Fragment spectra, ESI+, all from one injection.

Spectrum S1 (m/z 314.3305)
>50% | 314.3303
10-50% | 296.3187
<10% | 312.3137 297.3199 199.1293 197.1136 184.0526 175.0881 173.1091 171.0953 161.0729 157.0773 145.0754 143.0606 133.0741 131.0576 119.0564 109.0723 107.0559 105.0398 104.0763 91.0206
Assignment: Neutral losses: H2O to 296.3187. No formula scored well. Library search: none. tR 381 s.

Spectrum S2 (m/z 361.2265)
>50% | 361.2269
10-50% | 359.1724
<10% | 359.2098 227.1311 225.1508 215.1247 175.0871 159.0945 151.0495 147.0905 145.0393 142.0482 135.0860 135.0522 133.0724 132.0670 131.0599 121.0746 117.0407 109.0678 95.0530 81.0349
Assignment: Small ions: 145.0393 C8H5N2O+, 131.0599 C8H7N2+. No formula scored well. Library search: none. tR 55 s.

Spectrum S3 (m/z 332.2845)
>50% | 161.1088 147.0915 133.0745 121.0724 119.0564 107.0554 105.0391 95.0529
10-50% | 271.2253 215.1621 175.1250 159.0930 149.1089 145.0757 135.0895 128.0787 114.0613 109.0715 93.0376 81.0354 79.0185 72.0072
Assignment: No formula scored well. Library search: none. tR 450 s.

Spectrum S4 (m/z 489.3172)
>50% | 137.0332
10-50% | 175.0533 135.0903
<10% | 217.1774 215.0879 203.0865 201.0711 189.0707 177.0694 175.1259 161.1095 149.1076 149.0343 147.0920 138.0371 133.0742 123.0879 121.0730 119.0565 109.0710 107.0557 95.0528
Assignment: Small ions: 149.1076 C9H13N2+, 147.0920 C9H11N2+. No formula scored well. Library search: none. tR 258 s.

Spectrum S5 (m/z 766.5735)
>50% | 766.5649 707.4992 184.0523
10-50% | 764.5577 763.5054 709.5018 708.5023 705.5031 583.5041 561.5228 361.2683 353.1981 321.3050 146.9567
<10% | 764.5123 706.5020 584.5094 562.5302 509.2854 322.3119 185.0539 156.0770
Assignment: Neutral losses: C3H9N to 707.4992. Small ions: 156.0770 C6H10N3O2+. No formula scored well. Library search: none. tR 584 s.

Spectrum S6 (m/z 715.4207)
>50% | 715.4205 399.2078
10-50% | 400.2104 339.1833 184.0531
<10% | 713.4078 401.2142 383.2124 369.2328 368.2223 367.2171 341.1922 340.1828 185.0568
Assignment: Best ion formula, uncertain: C42H60NaO8+. This ion alone may not settle the call. tR 404 s.

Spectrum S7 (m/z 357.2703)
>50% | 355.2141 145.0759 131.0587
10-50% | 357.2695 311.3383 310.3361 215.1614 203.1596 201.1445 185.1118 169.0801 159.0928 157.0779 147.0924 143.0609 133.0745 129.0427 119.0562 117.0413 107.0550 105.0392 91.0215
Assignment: Small ions: 145.0759 C9H9N2+, 143.0609 C9H7N2+. No formula scored well. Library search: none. tR 399 s.

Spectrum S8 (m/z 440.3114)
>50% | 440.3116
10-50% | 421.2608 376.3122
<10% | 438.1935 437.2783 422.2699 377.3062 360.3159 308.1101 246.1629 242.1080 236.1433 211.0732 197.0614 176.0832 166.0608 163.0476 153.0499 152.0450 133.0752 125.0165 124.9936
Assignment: Small ions: 166.0608 C7H8N3O2+, 152.0450 C6H6N3O2+. No formula scored well. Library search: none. tR 420 s.

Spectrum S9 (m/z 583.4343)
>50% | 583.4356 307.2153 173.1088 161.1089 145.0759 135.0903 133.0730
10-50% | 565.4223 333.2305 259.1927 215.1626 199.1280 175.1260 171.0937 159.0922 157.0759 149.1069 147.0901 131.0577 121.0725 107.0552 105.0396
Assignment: Neutral losses: H2O to 565.4223. Small ions: 157.0759 C10H9N2+, 149.1069 C9H13N2+, 145.0759 C9H9N2+. No formula scored well. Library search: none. tR 513 s.

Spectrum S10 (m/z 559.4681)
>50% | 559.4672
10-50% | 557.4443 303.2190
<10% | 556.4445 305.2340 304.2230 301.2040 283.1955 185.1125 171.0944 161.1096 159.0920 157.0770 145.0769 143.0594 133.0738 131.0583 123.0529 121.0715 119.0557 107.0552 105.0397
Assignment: Small ions: 159.0920 C10H11N2+. Possible markers: 159.0920 (tryptophan immonium). No formula scored well. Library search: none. tR 619 s.

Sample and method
Organism: Lobophytum sp.
Mass spectrometer: maXis
Sample metadata: material: soft coral extract
Dataset: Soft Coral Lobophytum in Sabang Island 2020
